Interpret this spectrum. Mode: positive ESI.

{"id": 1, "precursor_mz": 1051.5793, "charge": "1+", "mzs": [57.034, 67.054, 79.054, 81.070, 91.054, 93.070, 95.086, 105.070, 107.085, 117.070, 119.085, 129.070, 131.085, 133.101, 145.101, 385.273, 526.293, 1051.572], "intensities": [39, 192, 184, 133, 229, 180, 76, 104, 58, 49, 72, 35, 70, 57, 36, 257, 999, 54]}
Ion formula C54H89N2O14P2+; adduct and structure open. Likely class: Glycerophospholipids. This ion alone may not settle the call. Confidence 0.97. RT 7.2 min.
Fragment ions: 1051.572: precursor; 133.101: C10H13+; 131.085: C10H11+; 119.085: C9H11+; 117.070: C9H9+; 107.085: C8H11+; 105.070: C8H9+; 95.086: C7H11+; 93.070: C7H9+; 91.054: C7H7+; 81.070: C6H9+; 79.054: C6H7+; 67.054: C5H7+

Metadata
Organism: Mus musculus
Acquired on: Q Exactive
Study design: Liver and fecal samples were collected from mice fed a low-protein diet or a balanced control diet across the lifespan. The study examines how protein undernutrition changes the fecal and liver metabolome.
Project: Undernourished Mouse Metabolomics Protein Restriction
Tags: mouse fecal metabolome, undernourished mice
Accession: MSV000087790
